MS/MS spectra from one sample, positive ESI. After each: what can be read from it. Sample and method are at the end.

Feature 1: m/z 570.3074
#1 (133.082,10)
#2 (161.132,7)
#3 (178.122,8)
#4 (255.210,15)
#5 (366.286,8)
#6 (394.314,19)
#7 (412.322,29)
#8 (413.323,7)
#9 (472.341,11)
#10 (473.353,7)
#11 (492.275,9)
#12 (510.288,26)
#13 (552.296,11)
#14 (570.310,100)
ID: Mass differences fit H2O to 552.296. Tentative composition C29H48NO8S+. This scan alone may not settle the call. Elutes at 238 s.

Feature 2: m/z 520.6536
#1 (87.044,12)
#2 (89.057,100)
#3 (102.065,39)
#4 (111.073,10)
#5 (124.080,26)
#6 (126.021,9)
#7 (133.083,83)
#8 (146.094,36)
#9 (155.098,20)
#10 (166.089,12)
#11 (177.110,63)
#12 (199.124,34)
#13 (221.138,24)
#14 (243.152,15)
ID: Low-mass fragments fit 102.065 C3H8N3O+, 87.044 C4H7O2+. Elutes at 231 s.

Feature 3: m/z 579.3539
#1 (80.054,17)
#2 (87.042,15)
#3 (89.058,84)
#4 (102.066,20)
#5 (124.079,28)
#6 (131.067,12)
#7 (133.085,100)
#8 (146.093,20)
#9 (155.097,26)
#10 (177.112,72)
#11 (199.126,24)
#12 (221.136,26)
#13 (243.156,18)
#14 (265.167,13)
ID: Tentative composition C32H51O9+. This scan alone may not settle the call. Elutes at 235 s.

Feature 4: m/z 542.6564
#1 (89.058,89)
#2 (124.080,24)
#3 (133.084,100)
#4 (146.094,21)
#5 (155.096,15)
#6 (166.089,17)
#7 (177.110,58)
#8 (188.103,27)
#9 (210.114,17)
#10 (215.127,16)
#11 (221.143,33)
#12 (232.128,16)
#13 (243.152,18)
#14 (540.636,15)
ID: Low-mass fragments fit 89.058 C4H9O2+. Elutes at 232 s.

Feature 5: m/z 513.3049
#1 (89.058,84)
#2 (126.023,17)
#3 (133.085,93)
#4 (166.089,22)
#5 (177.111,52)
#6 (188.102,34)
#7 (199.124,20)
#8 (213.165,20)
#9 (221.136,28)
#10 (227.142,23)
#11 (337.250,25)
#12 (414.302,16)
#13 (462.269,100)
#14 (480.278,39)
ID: No confident match or formula. Elutes at 229 s.

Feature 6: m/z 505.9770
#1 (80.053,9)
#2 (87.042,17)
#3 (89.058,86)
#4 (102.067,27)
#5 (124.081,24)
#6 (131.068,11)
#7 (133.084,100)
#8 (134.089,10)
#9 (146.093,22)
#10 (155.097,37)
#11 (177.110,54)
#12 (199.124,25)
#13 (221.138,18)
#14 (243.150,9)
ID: Low-mass fragments fit 89.058 C4H9O2+. Elutes at 229 s.

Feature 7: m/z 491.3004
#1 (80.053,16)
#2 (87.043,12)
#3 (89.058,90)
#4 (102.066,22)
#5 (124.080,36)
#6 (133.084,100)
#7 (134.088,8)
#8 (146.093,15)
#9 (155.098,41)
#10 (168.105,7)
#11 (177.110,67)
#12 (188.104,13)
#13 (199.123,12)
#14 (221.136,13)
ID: Tentative composition C28H43O7+. Another ion of the same compound would help confirm this. Elutes at 227 s.

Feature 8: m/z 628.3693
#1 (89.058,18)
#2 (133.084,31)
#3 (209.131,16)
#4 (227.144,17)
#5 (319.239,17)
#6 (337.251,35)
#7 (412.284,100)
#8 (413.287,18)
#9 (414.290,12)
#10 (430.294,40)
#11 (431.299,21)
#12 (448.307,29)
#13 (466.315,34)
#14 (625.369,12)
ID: Mass differences fit C6H10O5 to 466.315, C6H12O6 to 448.307. Ion C32H54NO11+, likely [M+H]+ of C32H53NO11; structure open. Elutes at 238 s.

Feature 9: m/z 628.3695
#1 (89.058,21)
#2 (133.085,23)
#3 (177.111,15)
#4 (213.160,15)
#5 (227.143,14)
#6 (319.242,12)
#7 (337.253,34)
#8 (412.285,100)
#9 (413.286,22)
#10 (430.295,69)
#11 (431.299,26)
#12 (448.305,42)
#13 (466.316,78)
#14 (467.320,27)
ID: Mass differences fit C6H10O5 to 466.316, C6H12O6 to 448.305. Ion C32H54NO11+, likely [M+H]+ of C32H53NO11; structure open. Class: Steroids and steroid derivatives. Elutes at 237 s.
Structure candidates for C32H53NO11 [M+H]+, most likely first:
  CC(CCC(=O)NCC(=O)O)C1CCC2C3C(O)CC4CC(OC5OC(CO)C(O)C(O)C5O)CCC4(C)C3CC(O)C12C (in silico) 0.08
  CC(CCC(=O)NCC(=O)O)C1CCC2C3C(O)CC4CC(O)CCC4(C)C3CC(OC3OC(CO)C(O)C(O)C3O)C12C (in silico) 0.05
  CC(CCC(=O)NCC(=O)O)C1CCC2C3C(OC4OC(CO)C(O)C(O)C4O)CC4CC(O)CCC4(C)C3CC(O)C12C (in silico) 0.03
  something else 0.84

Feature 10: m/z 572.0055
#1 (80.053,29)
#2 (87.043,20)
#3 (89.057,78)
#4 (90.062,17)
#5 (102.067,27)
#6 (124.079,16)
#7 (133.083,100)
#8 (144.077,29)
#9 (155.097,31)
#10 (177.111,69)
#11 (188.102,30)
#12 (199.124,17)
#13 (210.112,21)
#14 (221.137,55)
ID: Low-mass fragments fit 87.043 C4H7O2+. Elutes at 234 s.

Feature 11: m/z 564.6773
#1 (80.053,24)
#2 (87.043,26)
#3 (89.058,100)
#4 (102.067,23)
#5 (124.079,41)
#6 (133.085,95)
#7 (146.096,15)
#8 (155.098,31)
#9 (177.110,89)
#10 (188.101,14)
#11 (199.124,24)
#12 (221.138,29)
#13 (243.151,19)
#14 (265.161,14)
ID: Low-mass fragments fit 146.096 C10H12N+, 89.058 C4H9O2+, 87.043 C4H7O2+. Elutes at 234 s.

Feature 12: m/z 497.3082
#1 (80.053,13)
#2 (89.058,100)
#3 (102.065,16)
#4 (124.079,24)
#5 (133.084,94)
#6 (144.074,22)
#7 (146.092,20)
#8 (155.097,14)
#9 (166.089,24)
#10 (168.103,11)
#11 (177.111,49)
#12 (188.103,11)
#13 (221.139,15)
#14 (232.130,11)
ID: Tentative composition C27H45O8+. This scan alone may not settle the call. Elutes at 227 s.

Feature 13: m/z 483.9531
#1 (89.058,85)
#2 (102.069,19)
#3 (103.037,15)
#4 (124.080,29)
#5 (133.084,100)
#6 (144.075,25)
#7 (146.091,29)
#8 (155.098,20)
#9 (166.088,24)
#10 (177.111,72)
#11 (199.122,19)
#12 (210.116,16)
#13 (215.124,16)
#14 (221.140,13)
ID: Low-mass fragments fit 144.075 C5H10N3O2+, 89.058 C4H9O2+. Elutes at 227 s.

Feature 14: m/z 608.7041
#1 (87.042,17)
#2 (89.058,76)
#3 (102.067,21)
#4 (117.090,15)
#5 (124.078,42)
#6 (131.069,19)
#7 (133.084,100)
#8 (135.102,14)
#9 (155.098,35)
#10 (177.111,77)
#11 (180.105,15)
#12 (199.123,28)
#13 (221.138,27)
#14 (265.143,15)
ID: Low-mass fragments fit 89.058 C4H9O2+, 87.042 C4H7O2+. Elutes at 237 s.

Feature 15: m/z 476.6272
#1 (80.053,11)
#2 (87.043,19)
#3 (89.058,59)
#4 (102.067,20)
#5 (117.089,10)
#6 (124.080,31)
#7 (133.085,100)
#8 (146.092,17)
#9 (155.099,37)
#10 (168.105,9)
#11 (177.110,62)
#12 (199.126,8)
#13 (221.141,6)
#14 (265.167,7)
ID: Low-mass fragments fit 89.058 C4H9O2+, 87.043 C4H7O2+. Elutes at 226 s.

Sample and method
Organism or sample type: Homo sapiens
MS platform: maXis impact HD
Run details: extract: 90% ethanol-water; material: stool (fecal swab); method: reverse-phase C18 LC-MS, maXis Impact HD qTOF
Study: American Gut Phase 1 - Metabolomics
Tags: human, stool, fecal, metabolome
Accession: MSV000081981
